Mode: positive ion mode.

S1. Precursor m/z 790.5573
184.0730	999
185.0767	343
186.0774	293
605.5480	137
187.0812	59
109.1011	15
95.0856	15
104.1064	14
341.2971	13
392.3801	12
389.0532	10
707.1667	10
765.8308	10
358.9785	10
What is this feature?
Likely formula C42H80NO10P ([M+H]+, ion C42H81NO10P+). Likely class: Glycerophospholipids. Estimated probability 0.90. tR 3442 s.
Annotated peaks: 184.0730 C5H15NO4P+; 605.5480 C39H73O4+

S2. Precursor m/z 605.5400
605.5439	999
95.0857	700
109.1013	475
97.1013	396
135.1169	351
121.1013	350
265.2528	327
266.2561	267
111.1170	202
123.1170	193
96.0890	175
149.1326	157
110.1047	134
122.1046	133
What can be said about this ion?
Fragments with one fitting formula: 149.1326 C11H17+, 135.1169 C10H15+, 123.1170 C9H15+, 121.1013 C9H13+, 111.1170 C8H15+, 109.1013 C8H13+, 97.1013 C7H13+, 95.0857 C7H11+. Candidate ion formulas, none certain: C39H74O2P+ (68% of fragment height); C41H69N2O+ (68% of fragment height). The first would be C39H73O2P as [M+H]+. tR 3425 s.

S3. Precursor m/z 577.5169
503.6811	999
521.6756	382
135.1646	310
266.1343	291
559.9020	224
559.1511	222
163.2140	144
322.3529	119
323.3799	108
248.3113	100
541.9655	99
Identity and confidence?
Ion formula C37H69O4+; adduct and structure open. A better scan would help confirm this. tR 3399 s.

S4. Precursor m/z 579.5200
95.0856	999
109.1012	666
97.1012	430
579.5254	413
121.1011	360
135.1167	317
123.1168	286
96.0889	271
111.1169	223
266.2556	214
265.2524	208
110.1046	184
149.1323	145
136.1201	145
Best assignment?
Fragments with one fitting formula: 149.1323 C11H17+, 135.1167 C10H15+, 123.1168 C9H15+, 121.1011 C9H13+, 111.1169 C8H15+, 109.1012 C8H13+, 97.1012 C7H13+, 95.0856 C7H11+. tR 3413 s.

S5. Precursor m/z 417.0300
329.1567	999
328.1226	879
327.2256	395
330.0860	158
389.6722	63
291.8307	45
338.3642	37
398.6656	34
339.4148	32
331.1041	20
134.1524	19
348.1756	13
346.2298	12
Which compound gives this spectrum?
Likely inorganic or metal-containing ion. A better scan would help confirm this. Estimated probability 0.76. tR 3374 s.

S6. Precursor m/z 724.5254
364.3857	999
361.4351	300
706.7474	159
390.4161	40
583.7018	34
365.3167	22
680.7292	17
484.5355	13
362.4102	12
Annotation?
Best ion formula, uncertain: C41H75NO7P+. Much of the strong signal is not assigned to this ion. tR 3393 s.

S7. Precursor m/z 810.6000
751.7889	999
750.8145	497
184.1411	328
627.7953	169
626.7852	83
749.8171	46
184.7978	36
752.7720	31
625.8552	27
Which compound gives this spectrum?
Best ion formula, uncertain: C46H85NO8P+. Much of the strong signal is not assigned to this ion. tR 3406 s.

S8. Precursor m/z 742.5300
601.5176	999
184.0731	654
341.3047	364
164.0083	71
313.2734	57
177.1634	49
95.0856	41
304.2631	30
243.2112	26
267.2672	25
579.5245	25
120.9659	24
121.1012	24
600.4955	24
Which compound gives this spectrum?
Best ion formula, uncertain: C41H77NO8P+. Likely class: Glycerophospholipids. Estimated probability 0.82. tR 3413 s.
Annotated peaks: 95.0856 C7H11+; 177.1634 C13H21+; 184.0731 C5H15NO4P+; 313.2734 C19H37O3+; 341.3047 C21H41O3+; 601.5176 C39H69O4+

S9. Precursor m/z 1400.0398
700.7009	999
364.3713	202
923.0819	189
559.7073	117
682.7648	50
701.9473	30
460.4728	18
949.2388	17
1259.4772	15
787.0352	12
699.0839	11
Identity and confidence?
Best ion formula, uncertain: C78H149N2O14P2+. Another ion of the same compound would help confirm this. Much of the strong signal is not assigned to this ion. tR 3396 s.

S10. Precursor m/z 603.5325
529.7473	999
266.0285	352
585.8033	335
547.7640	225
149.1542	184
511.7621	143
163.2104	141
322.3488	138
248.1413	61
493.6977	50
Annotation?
Ion formula C39H71O4+; adduct and structure open. A better scan would help confirm this. tR 3416 s.

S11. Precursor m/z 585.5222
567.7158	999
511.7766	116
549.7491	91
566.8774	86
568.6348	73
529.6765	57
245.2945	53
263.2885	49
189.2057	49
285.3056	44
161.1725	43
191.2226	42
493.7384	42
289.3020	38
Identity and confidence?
Ion formula C39H69O3+; adduct and structure open. Another ion of the same compound would help confirm this. Much of the strong signal is not assigned to this ion. tR 3414 s.

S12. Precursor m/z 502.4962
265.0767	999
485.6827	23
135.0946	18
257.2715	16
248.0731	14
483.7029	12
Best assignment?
Best ion formula, uncertain: C34H64NO+. Another ion of the same compound would help confirm this. tR 3396 s.

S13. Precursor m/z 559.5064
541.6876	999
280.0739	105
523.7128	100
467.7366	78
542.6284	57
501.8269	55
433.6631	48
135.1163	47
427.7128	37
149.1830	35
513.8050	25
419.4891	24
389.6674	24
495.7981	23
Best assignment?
Best ion formula, uncertain: C37H67O3+. Another ion of the same compound would help confirm this. Much of the strong signal is not assigned to this ion. tR 3394 s.

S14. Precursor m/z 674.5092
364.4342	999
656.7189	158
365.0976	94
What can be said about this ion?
Best ion formula, uncertain: C37H73NO7P+. Much of the strong signal is not assigned to this ion. tR 3406 s.

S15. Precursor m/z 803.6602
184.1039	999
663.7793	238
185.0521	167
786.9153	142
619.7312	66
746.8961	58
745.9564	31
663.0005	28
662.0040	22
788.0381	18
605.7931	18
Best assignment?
Best ion formula, uncertain: C45H92N2O7P+. A better scan would help confirm this. Much of the strong signal is not assigned to this ion. tR 3434 s.

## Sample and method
Species: Homo sapiens
MS platform: LTQ Orbitrap Velos
Treatment: mock infection
Method: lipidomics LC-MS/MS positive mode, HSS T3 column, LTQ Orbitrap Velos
Material: primary human airway epithelial cells
Time: 48 h
Dataset: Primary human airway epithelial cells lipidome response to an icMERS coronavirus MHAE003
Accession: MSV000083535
